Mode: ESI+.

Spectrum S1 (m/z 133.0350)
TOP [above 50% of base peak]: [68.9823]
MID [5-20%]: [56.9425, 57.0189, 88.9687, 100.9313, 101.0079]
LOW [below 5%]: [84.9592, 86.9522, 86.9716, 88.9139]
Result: Likely magnesium adduct ion: MgC3H9O4+. tR 261 s.

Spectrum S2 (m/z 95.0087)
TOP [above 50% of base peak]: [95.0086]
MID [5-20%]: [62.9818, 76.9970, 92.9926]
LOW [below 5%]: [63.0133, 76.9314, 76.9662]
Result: Precursor loses H2O to 76.9970, CH4O to 62.9818. tR 263 s.

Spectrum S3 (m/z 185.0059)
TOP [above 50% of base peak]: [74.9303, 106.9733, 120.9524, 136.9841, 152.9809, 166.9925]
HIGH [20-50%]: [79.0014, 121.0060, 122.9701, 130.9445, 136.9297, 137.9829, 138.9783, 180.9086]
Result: Reads as inorganic or metal-containing ion. tR 265 s.

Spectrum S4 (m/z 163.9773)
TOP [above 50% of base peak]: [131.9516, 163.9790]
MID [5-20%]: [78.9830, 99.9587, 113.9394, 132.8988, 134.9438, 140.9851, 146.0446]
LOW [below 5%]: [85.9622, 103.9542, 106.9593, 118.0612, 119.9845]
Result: Reads as inorganic or metal-containing ion. tR 266 s.

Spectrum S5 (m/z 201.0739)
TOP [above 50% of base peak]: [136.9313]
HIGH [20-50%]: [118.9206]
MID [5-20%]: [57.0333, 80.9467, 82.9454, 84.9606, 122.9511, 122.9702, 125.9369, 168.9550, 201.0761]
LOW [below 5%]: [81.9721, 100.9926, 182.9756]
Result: Reads as inorganic or metal-containing ion. A better scan would help confirm this. tR 271 s.

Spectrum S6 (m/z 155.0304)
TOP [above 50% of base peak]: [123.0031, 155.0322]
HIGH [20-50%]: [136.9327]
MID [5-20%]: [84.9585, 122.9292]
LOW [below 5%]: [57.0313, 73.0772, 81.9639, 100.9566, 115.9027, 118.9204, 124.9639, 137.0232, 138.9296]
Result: Reads as inorganic or metal-containing ion. tR 272 s.

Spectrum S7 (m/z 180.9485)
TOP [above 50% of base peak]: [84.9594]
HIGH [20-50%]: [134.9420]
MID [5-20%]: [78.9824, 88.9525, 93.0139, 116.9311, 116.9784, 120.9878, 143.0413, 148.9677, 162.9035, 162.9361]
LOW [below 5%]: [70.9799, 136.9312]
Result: Reads as inorganic or metal-containing ion. tR 275 s.

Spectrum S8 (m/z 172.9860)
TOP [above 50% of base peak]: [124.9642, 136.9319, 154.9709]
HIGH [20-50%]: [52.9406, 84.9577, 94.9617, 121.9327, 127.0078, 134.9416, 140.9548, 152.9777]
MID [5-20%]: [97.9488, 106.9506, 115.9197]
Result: Reads as inorganic or metal-containing ion. tR 276 s.

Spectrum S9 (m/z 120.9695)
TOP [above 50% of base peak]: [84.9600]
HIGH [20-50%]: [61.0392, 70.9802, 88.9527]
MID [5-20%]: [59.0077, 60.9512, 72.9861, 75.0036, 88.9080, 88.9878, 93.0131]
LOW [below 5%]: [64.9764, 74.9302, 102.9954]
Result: Reads as inorganic or metal-containing ion. tR 278 s.

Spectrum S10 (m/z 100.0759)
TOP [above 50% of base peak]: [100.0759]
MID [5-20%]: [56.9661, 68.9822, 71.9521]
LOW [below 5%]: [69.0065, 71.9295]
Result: Best ion formula, uncertain: C5H10NO+. A better scan would help confirm this. tR 279 s.

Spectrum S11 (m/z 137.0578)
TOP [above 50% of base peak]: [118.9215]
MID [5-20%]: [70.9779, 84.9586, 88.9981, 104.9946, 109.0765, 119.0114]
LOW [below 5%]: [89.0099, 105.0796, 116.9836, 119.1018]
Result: Composition C6H10NaO2+; not identified further. Another ion of the same compound would help confirm this. Much of the strong signal is not assigned to this ion. tR 280 s.

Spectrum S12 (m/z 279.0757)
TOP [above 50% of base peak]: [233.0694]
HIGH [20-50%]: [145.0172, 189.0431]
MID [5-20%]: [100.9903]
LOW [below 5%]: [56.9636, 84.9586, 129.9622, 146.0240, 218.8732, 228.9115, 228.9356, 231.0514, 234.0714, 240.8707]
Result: Reads as metal adduct ion. tR 281 s.

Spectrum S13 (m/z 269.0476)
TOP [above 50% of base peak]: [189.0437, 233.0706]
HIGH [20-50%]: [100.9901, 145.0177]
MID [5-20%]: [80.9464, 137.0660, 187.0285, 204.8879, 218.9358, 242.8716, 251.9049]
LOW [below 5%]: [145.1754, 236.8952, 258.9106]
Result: Reads as metal adduct ion. tR 281 s.

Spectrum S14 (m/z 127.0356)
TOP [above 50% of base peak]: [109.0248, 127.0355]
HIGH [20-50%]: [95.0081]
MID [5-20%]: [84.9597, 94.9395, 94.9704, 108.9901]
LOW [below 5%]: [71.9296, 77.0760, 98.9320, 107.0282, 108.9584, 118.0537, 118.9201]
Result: Precursor loses H2O to 109.0248, CH4O to 95.0081. tR 284 s.

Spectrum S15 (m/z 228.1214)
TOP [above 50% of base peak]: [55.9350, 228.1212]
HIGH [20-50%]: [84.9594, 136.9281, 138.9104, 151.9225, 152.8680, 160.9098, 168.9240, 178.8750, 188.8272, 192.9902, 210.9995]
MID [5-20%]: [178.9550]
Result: Composition C9H19NNaO4+; not identified further. Another ion of the same compound would help confirm this. Much of the strong signal is not assigned to this ion. tR 289 s.

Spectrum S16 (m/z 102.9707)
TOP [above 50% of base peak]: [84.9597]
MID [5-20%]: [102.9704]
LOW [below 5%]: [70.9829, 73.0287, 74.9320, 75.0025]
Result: Reads as inorganic or metal-containing ion. tR 292 s.

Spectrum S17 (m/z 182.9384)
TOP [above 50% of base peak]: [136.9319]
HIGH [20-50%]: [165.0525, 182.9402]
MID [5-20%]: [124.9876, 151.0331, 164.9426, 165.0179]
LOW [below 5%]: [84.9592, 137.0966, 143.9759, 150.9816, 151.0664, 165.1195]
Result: Best ion formula, uncertain: C5H2ClNaO2P+. A better scan would help confirm this. tR 292 s.

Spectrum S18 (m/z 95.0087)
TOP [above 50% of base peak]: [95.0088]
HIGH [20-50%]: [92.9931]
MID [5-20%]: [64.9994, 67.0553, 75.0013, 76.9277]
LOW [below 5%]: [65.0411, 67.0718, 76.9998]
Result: Precursor loses HF to 75.0013. tR 294 s.

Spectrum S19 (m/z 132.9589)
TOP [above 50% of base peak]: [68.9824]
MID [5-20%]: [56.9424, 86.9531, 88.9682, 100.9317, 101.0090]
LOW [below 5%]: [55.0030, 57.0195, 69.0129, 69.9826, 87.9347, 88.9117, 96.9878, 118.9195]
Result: Reads as inorganic or metal-containing ion. tR 296 s.

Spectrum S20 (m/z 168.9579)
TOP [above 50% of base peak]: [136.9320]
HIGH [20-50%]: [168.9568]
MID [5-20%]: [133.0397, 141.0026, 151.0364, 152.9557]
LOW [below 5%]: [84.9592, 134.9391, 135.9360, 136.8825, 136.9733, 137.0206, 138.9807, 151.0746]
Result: Reads as inorganic or metal-containing ion. A better scan would help confirm this. tR 300 s.

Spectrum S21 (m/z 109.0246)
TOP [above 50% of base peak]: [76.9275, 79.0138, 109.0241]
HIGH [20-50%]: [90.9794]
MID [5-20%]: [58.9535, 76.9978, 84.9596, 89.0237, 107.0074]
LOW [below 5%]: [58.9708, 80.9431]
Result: Precursor loses CH2O to 79.0138, CH4O to 76.9978. tR 301 s.

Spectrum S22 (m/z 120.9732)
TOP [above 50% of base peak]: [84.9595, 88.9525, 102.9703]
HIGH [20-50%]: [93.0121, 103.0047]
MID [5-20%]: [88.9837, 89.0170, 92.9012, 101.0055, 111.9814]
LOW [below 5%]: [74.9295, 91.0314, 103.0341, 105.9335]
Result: Reads as inorganic or metal-containing ion. tR 301 s.

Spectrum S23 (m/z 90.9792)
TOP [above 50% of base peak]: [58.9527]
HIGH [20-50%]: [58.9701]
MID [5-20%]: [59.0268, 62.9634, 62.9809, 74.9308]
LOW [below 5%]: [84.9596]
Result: Reads as inorganic or metal-containing ion. tR 305 s.

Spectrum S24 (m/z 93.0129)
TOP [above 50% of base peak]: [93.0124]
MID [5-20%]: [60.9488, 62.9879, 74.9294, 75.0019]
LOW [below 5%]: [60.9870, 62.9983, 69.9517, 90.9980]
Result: Reads as inorganic or metal-containing ion. A better scan would help confirm this. tR 306 s.

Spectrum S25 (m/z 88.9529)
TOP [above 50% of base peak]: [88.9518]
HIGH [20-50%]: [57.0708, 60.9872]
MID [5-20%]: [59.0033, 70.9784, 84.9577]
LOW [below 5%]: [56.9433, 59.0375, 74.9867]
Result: Reads as inorganic or metal-containing ion. tR 308 s.

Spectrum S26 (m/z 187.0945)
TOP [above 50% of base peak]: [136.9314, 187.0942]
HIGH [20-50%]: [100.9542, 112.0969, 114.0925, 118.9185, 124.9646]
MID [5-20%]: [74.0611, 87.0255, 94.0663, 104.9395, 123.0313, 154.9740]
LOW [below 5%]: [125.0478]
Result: No annotation. tR 312 s.

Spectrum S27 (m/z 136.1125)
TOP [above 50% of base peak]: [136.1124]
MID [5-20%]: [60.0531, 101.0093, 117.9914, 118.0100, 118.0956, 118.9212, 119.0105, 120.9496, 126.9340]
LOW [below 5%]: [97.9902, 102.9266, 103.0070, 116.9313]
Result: Best ion formula, uncertain: C9H14N+. tR 314 s.

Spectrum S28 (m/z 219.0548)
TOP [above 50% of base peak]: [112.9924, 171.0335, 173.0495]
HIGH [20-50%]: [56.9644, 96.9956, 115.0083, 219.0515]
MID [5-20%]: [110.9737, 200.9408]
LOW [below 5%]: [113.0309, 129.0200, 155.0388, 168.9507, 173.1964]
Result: Likely calcium adduct ion: CaC7H15O5+. tR 315 s.

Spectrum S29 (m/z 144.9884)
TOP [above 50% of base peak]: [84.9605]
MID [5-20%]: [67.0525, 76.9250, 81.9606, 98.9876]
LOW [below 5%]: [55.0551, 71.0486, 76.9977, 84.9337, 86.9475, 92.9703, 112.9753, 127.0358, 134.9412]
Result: Reads as inorganic or metal-containing ion. tR 318 s.

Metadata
Species: Mus musculus
MS platform: 6545 Q-TOF LC/MS
This injection: extract: chloroform-methanol-water (1:3:1); treatment: untreated control; health: healthy; material: bronchoalveolar lavage fluid; latitude and longitude as deposited: 40.00 N, 83.02 W
Data set: Untargeted metabolomics of mice BALF (treatment of ARDS with EVs)
